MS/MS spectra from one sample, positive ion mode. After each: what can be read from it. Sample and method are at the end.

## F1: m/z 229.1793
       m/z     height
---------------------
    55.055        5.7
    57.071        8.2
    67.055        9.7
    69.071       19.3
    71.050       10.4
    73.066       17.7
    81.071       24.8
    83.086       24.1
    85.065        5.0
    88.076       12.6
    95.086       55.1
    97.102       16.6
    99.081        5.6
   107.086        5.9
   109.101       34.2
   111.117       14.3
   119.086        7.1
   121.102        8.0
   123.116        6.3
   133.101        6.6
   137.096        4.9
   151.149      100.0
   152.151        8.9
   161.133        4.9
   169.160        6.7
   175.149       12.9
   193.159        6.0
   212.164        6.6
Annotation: Likely formula C13H24O3 ([M+H]+, ion C13H25O3+). Retention time: 13.8 min. Collision energy 30.
Peaks: 55.055: C4H7+ | 57.071: C4H9+ | 67.055: C5H7+ | 69.071: C5H9+ | 71.050: C4H7O+ | 73.066: C4H9O+ | 81.071: C6H9+ | 83.086: C6H11+ | 85.065: C5H9O+ | 95.086: C7H11+ | 97.102: C7H13+ | 99.081: C6H11O+ | 107.086: C8H11+ | 109.101: C8H13+ | 111.117: C8H15+ | 119.086: C9H11+ | 121.102: C9H13+ | 123.116: C9H15+ | 133.101: C10H13+ (loss of C3H12O3) | 151.149: C11H19+ (loss of C2H6O3) | 161.133: C12H17+ (loss of CH8O3) | 169.160: C11H21O+ (loss of C2H4O2) | 175.149: C13H19+ (loss of 3 H2O) | 193.159: C13H21O+ (loss of 2 H2O)

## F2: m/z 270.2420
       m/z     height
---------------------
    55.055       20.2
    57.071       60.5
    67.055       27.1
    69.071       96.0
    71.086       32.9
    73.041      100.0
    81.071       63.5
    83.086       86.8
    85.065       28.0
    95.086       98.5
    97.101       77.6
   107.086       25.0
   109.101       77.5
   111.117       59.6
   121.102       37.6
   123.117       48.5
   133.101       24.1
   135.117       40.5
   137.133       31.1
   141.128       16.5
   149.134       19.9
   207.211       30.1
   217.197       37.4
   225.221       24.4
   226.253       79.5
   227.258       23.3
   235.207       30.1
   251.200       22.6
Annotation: Composition C16H32NO2+; not identified further. Retention time: 15.1 min. Collision energy 30.
Peaks: 55.055: C4H7+ | 57.071: C4H9+ | 67.055: C5H7+ | 69.071: C5H9+ | 71.086: C5H11+ | 81.071: C6H9+ | 83.086: C6H11+ | 85.065: C5H9O+ | 95.086: C7H11+ | 97.101: C7H13+ | 107.086: C8H11+ | 109.101: C8H13+ | 111.117: C8H15+ | 121.102: C9H13+ | 123.117: C9H15+ | 133.101: C10H13+ | 135.117: C10H15+ | 137.133: C10H17+ | 141.128: C9H17O+ | 207.211: C15H27+ (loss of CH5NO2) | 225.221: C15H29O+ (loss of CH3NO) | 226.253: C15H32N+ (loss of CO2) | 235.207: C16H27O+ (loss of H2O + NH3)

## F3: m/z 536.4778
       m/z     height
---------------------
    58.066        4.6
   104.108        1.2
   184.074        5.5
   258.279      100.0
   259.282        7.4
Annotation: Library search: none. Formula candidates: C30H67NO4P+ (85% of fragment height). Assuming C30H67NO4P+: fragments: 258.279 C16H36NO+, 184.074 C5H15NO4P+, 58.066 C3H8N+. Retention time: 15.3 min. Collision energy 30.

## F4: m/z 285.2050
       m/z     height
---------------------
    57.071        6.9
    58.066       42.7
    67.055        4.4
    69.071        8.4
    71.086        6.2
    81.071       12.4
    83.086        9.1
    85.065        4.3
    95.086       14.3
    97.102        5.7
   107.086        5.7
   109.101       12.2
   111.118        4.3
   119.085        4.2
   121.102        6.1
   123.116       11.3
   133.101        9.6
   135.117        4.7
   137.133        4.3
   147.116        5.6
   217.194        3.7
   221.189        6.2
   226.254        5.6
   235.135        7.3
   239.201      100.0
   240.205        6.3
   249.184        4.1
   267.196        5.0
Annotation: Likely formula C16H28O4 ([M+H]+, ion C16H29O4+). Retention time: 15.3 min. Collision energy 30.
Peaks: 57.071: C4H9+ | 67.055: C5H7+ | 69.071: C5H9+ | 71.086: C5H11+ | 81.071: C6H9+ | 83.086: C6H11+ | 85.065: C5H9O+ | 95.086: C7H11+ | 97.102: C7H13+ | 107.086: C8H11+ | 109.101: C8H13+ | 111.118: C8H15+ | 119.085: C9H11+ | 121.102: C9H13+ | 123.116: C9H15+ | 133.101: C10H13+ | 135.117: C10H15+ | 137.133: C10H17+ | 239.201: C15H27O2+ (loss of CH2O2) | 267.196: C16H27O3+ (loss of H2O)

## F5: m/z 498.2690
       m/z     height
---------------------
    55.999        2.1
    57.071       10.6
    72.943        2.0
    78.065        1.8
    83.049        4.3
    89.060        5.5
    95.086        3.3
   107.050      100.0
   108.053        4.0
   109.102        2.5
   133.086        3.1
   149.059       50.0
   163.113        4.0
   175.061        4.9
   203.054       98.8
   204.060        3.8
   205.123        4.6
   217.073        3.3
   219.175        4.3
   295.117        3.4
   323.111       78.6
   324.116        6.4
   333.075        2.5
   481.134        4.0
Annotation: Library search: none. No formula scored well. Fragments with one fitting formula: 107.050 C7H7O+, 89.060 C4H9O2+. Retention time: 15.4 min. Collision energy 30.

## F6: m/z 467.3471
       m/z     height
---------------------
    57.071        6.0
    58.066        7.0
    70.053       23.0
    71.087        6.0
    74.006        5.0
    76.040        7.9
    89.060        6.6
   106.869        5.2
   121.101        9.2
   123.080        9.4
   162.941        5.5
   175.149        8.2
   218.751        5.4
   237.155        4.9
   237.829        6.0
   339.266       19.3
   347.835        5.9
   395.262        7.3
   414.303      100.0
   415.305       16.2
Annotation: Best ion formula, uncertain: C26H47N2O5+. Retention time: 15.5 min. Collision energy 30.

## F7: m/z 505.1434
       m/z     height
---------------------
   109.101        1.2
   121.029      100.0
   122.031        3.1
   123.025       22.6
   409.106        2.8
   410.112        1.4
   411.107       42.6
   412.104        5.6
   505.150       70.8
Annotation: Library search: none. No formula scored well. Retention time: 16.6 min. Collision energy 30.

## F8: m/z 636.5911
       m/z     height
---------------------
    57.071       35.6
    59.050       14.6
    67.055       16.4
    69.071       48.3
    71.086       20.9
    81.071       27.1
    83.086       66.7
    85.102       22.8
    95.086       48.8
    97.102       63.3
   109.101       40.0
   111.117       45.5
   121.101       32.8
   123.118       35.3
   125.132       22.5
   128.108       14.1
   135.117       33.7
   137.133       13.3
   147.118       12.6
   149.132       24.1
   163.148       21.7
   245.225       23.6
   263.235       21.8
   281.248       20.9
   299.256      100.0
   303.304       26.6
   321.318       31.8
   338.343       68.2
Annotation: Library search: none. No formula scored well. Fragments with one fitting formula: 163.148 C12H19+, 147.118 C11H15+, 137.133 C10H17+, 135.117 C10H15+, 128.108 C7H14NO+, 123.118 C9H15+, 111.117 C8H15+, 97.102 C7H13+, 95.086 C7H11+, 85.102 C6H13+, 83.086 C6H11+, 81.071 C6H9+, 71.086 C5H11+, 69.071 C5H9+, 59.050 C3H7O+. Retention time: 17.0 min. Collision energy 30.

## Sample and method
Species: Homo sapiens
MS platform: Agilent 6545 QTOF
Run details: extract: 80% methanol; genotype: KDM2B knockdown (shKDM2B); strain: MDA-MB-231; material: breast cancer cells; chromatography: Reversed phase; Agilent InfityLab Poroshell 120 SB-C18 (100 x 2.1mm, 2.7um)
Data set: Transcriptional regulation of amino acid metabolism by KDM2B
